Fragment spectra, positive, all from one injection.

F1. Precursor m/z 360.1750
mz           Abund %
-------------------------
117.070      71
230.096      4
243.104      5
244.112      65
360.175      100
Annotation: C27H22N+; most likely C27H21N as [M+H]+. No structure assigned. Estimated probability 0.73. Observed at 265 s.

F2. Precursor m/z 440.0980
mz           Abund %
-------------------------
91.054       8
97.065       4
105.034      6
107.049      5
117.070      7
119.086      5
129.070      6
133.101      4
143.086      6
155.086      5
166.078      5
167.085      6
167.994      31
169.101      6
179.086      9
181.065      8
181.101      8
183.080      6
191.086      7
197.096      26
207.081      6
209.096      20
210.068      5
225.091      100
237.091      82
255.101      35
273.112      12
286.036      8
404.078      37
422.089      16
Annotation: Neutral losses: H2O to 422.089, 2 H2O to 404.078. C23H22NO4S2+; most likely C23H21NO4S2 as [M+H]+. No structure assigned. Estimated probability 0.82. Observed at 275 s.

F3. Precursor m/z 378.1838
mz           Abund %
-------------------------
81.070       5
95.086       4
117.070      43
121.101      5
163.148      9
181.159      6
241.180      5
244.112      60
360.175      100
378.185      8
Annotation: Neutral losses: H2O to 360.175. Ion formula probably C27H24NO+. This ion alone may not settle the call. Estimated probability 0.67. Observed at 265 s.

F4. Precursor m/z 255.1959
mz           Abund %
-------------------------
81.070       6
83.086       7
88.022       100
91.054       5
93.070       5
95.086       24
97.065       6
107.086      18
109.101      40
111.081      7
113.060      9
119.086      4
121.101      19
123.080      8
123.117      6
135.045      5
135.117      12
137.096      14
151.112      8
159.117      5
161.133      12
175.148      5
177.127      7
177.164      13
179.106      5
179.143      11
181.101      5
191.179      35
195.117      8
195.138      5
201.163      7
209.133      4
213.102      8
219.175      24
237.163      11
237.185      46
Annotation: Neutral losses: H2O to 237.185, 2 H2O to 219.175, CH2O2 + H2O to 191.179. Composition C15H27O3+; not identified further. Estimated probability 1.00. Observed at 274 s.

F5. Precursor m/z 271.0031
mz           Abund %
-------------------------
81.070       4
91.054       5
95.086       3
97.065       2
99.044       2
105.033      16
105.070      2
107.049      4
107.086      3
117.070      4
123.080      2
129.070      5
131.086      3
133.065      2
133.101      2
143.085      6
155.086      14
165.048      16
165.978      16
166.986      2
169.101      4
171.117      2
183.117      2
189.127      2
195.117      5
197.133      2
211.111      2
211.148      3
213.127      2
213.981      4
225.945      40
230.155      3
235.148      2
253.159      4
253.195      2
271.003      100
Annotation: Neutral losses: C2H7N to 225.945. Ion formula probably C10H11N2OS3+. Estimated probability 0.56. Observed at 276 s.

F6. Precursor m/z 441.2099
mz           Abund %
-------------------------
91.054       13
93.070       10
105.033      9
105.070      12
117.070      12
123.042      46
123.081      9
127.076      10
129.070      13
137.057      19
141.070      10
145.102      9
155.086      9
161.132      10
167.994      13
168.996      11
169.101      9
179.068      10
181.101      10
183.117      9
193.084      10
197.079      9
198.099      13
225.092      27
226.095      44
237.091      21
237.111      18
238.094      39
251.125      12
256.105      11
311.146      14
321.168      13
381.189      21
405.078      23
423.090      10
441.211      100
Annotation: Neutral losses: C2H4O2 to 381.189. C20H34NaO9+; most likely C20H34O9 as [M+Na]+. No structure assigned. This scan alone may not settle the call. Estimated probability 0.81. Observed at 272 s.

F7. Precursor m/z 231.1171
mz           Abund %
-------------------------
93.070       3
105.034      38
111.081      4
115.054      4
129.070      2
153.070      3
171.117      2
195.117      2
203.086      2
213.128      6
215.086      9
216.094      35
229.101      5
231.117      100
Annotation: Composition C18H15+; not identified further. Observed at 273 s.

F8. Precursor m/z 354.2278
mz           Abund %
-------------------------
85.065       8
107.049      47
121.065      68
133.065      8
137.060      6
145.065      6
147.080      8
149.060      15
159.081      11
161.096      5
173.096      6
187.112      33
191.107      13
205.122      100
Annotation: C19H32NO5+; most likely C19H28O5 as [M+NH4]+. No structure assigned. Estimated probability 0.87. Observed at 270 s.

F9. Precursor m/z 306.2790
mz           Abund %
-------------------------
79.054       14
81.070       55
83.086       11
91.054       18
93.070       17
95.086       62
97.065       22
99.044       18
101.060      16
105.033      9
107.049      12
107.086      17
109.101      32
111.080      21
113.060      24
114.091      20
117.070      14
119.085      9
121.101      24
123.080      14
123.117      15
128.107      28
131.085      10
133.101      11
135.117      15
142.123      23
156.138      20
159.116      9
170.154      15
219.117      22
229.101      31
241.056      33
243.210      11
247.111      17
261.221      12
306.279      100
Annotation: Neutral losses: C2H7N to 261.221. A weak lead: FA 20:3 amide, C20H35NO, [M+H]+. Estimated probability 0.57. Observed at 274 s.

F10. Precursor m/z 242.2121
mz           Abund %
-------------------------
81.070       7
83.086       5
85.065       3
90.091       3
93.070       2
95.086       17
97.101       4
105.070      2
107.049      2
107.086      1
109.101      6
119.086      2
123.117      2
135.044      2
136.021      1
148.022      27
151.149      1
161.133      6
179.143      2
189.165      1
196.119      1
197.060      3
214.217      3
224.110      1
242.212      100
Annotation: Neutral losses: CO to 214.217. Composition C14H28NO2+; not identified further. Estimated probability 0.96. Observed at 266 s.

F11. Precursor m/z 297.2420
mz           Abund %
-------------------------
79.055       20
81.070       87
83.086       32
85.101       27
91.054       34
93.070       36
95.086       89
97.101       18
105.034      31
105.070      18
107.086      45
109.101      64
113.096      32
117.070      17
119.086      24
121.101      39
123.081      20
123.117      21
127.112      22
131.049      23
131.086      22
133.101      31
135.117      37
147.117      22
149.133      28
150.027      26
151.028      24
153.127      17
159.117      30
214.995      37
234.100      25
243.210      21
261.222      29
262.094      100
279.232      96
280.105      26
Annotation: Neutral losses: H2O to 279.232, 2 H2O to 261.222, 3 H2O to 243.210. Composition C18H33O3+; not identified further. Estimated probability 0.99. Observed at 272 s.

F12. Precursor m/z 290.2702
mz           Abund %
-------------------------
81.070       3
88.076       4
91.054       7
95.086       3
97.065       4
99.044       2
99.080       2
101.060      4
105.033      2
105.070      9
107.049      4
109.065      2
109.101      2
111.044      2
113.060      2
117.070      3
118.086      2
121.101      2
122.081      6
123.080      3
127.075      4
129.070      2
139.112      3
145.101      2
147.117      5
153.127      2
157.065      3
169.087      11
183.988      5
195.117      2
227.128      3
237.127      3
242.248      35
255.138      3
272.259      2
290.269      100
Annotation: Ion formula probably C16H36NO3+. This ion alone may not settle the call. Estimated probability 0.55. Observed at 267 s.

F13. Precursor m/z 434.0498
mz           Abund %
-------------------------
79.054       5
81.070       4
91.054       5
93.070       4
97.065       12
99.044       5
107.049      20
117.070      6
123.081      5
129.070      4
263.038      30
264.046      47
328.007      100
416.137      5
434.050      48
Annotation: Low-mass fragments fit 117.070 C9H9+, 79.054 C6H7+. Observed at 275 s.

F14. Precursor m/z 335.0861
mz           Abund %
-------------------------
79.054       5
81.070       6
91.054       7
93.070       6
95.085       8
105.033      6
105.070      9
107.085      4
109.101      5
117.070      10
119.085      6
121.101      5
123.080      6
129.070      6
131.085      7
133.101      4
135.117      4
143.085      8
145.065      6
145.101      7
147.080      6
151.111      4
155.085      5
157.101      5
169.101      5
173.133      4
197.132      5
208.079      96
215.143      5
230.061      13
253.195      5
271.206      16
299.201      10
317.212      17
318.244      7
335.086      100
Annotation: Low-mass fragments fit 169.101 C13H13+, 81.070 C6H9+. Observed at 276 s.

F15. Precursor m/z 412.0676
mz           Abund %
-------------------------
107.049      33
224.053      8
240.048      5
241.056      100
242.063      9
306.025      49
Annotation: Ion formula probably C21H18NO4S2+. Estimated probability 0.62. Observed at 275 s.

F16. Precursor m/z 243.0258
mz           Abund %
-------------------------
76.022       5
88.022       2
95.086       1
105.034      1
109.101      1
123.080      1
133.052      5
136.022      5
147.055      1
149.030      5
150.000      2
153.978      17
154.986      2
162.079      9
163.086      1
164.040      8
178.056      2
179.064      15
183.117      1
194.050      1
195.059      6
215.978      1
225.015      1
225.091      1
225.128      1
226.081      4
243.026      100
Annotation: C9H11N2O2S2+; most likely C9H10N2O2S2 as [M+H]+. No structure assigned. Estimated probability 0.84. Observed at 270 s.

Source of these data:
Organism: Marinobacter
Instrument: Q Exactive
Study design: Small molecules were examined in the inhibitory zone of Marinobacter cultures. Cultures appear to be grown with and without 3 mM iron, with A and B series replicates, and compared by LC-MS/MS.
Preparation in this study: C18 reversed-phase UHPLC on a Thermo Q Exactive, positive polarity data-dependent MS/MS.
Dataset: Bacterial inhibitory zone exp 20190118
